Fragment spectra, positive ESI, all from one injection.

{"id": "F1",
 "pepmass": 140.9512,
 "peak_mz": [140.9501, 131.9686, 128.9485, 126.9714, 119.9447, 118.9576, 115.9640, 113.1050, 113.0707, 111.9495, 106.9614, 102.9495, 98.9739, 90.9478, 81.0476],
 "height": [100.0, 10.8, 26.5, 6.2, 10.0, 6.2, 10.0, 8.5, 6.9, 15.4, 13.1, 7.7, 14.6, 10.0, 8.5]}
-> Likely inorganic or metal-containing ion. Confidence 0.65. Eluted at 12.3 min.

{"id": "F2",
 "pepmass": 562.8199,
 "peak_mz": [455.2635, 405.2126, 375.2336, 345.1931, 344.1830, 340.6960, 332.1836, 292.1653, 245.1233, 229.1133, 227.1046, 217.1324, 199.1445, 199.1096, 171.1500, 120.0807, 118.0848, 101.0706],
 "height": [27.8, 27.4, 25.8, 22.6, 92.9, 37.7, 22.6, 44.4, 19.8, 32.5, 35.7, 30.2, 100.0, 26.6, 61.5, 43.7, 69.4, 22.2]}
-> By mass alone: 171.1500 C9H19N2O+, 120.0807 C8H10N+, 101.0706 C4H9N2O+. Commonly read as 120.0807 (phenylalanine immonium), though other structures fit. Eluted at 11.3 min.

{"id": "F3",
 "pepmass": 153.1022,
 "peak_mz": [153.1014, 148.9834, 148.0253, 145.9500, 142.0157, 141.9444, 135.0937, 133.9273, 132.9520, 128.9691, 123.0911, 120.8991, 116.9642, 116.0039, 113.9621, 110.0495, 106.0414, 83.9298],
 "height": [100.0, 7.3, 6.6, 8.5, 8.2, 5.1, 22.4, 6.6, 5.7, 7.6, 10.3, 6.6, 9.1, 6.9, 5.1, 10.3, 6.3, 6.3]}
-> Tentative composition C8H13N2O+. This scan alone may not settle the call. Eluted at 10.7 min.

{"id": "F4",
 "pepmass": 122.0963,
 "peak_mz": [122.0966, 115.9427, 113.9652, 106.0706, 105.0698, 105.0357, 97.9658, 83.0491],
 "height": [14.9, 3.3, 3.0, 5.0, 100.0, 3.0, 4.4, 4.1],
 "assignment": ["C8H12N+ precursor", "", "", "", "C8H9+ (NH3 lost)", "", "", ""]}
-> The ion is C8H12N+. Likely class: Benzene and substituted derivatives. This scan alone may not settle the call. Confidence 0.98. Eluted at 11.5 min.

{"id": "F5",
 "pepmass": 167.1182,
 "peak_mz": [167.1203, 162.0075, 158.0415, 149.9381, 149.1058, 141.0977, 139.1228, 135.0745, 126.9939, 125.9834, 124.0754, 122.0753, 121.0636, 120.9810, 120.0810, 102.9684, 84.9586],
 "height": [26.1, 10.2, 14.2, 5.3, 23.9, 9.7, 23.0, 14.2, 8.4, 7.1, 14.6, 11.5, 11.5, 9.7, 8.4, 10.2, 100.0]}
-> Tentative composition C9H15N2O+. This scan alone may not settle the call. Much of the strong signal is not assigned to this ion. Eluted at 11.0 min.

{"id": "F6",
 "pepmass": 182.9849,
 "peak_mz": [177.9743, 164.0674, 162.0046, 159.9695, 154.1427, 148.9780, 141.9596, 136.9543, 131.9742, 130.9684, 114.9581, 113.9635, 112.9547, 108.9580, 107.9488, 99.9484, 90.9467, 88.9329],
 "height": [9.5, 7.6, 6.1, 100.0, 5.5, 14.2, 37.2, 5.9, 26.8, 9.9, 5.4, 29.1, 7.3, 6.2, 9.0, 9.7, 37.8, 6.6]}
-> Likely inorganic or metal-containing ion. Confidence 0.80. Eluted at 12.6 min.

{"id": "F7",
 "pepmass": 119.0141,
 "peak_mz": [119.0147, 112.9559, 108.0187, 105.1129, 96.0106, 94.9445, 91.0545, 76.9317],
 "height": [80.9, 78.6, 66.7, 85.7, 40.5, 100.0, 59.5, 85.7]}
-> Likely inorganic or metal-containing ion. This scan alone may not settle the call. Confidence 0.75. Eluted at 11.5 min.

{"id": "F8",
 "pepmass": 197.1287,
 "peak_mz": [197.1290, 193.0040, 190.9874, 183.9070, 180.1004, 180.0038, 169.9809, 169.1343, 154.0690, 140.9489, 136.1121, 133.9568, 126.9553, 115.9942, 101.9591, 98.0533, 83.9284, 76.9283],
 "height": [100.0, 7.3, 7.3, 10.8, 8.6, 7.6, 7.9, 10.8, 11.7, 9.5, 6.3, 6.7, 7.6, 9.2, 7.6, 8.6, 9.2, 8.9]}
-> Tentative composition C10H17N2O2+. Eluted at 12.5 min.

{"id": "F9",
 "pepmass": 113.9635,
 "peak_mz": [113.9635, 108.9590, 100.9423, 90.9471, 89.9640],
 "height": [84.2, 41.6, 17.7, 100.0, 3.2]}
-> Likely inorganic or metal-containing ion. Confidence 0.80. Eluted at 12.7 min.

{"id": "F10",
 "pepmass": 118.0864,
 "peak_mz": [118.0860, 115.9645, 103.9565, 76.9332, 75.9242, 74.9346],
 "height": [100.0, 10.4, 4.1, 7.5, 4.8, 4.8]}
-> The ion is C5H12NO2+. Eluted at 12.2 min.

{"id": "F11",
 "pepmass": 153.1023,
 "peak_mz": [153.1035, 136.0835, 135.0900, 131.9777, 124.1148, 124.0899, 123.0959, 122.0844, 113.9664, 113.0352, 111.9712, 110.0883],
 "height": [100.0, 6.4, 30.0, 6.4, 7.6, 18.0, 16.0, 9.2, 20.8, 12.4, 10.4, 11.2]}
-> The ion is C8H13N2O+. This scan alone may not settle the call. Eluted at 11.2 min.

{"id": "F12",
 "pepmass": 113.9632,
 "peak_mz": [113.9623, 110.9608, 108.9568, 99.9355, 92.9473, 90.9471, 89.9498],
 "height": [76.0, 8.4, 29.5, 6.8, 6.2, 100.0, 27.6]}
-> Likely inorganic or metal-containing ion. Confidence 0.80. Eluted at 11.5 min.

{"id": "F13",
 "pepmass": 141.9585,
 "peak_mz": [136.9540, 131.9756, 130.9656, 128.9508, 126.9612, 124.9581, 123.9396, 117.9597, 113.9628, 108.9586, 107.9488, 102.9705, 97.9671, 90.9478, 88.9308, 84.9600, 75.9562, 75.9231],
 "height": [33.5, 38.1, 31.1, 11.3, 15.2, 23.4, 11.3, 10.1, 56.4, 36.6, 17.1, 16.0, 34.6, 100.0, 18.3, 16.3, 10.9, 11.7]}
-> Likely inorganic or metal-containing ion. Confidence 0.65. Eluted at 12.6 min.

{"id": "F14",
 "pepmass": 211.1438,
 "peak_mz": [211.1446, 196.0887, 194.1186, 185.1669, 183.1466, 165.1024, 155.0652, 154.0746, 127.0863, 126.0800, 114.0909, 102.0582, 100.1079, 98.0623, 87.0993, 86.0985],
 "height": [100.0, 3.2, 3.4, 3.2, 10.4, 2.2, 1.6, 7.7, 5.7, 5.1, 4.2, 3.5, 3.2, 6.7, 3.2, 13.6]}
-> The ion is C11H19N2O2+. Eluted at 11.9 min.

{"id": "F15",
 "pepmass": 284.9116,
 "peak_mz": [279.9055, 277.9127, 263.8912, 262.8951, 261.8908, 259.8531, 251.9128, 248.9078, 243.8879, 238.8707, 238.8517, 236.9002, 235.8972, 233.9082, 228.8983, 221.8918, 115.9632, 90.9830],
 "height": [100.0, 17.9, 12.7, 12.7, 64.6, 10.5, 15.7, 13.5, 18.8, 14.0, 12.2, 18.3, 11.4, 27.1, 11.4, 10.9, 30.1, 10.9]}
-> Likely inorganic or metal-containing ion. Confidence 0.65. Eluted at 12.1 min.

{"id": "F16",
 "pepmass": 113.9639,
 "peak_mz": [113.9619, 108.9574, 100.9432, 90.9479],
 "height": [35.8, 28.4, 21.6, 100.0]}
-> Reads as iron adduct ion (FeC2H4NO+). Confidence 0.96. Eluted at 11.1 min.

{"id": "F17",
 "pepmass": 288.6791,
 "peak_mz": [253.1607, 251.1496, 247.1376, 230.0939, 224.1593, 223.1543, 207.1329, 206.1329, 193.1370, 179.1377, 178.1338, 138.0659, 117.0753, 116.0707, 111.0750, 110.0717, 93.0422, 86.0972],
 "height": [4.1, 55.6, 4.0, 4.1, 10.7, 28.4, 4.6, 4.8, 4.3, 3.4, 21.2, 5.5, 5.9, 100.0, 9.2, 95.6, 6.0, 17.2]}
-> By mass alone: 86.0972 C5H12N+. Commonly read as 86.0972 (leucine or isoleucine immonium), though other structures fit. Eluted at 11.2 min.

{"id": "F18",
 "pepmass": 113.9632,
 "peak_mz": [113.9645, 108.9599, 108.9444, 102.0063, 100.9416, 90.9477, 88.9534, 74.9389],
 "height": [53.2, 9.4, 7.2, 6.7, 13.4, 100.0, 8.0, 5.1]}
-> Likely inorganic or metal-containing ion. Confidence 0.80. Eluted at 10.7 min.

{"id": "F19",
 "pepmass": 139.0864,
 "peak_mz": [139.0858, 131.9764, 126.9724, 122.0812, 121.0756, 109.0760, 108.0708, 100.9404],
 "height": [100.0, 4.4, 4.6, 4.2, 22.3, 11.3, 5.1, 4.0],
 "assignment": ["C7H11N2O+ precursor", "", "", "", "C7H9N2+ (H2O lost)", "C6H9N2+ (CH2O lost)", "", ""]}
-> C7H11N2O+; most likely C7H10N2O as [M+H]+. No structure assigned. This scan alone may not settle the call. Confidence 0.91. Eluted at 11.4 min.

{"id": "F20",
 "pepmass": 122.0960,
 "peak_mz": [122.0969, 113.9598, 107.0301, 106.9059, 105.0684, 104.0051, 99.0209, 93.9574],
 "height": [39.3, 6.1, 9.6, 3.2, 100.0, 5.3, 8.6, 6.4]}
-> Tentative composition C8H12N+. This scan alone may not settle the call. Eluted at 10.9 min.

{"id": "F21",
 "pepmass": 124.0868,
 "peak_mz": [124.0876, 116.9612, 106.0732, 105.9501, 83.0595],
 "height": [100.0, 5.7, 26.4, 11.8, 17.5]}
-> The ion is C6H10N3+. This scan alone may not settle the call. Eluted at 11.8 min.

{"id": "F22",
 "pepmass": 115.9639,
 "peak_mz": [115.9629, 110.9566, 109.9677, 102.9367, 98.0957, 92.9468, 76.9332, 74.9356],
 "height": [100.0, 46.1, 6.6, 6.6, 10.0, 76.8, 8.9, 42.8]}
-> Likely inorganic or metal-containing ion. Confidence 0.80. Eluted at 12.0 min.

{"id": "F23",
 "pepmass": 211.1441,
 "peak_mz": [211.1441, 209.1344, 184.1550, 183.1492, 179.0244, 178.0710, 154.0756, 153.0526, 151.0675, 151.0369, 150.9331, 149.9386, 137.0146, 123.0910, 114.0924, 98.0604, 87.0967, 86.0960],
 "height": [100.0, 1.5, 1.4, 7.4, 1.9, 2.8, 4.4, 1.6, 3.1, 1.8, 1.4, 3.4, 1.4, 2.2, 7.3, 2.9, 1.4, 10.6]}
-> Tentatively Cyclo(proline-leucine), CC(C)CC1NC(=O)C2CCCN2C1=O or a related isomer (C11H18N2O2, [M+H]+). Eluted at 11.4 min.

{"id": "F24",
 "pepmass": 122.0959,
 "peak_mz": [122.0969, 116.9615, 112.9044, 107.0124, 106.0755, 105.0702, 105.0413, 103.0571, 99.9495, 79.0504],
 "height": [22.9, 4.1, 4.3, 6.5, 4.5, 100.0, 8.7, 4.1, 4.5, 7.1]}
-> Losses from the precursor: NH3 to 105.0702. By mass alone: 105.0702 C8H9+. Eluted at 12.2 min.

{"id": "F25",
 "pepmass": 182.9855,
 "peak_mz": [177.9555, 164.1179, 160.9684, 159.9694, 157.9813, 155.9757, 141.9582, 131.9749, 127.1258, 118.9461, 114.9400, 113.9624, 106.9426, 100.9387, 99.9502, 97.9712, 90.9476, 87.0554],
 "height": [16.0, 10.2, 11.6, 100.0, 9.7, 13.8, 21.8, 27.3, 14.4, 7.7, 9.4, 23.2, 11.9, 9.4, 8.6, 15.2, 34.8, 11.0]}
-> Likely inorganic or metal-containing ion. Confidence 0.65. Eluted at 11.3 min.

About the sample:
Species named by the depositors: Escherichia coli
Acquired on: maXis 4G
Sample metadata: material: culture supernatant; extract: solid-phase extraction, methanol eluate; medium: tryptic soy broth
Dataset: AMG Bloom Attack
Keywords: bacteria, cultures, bloom
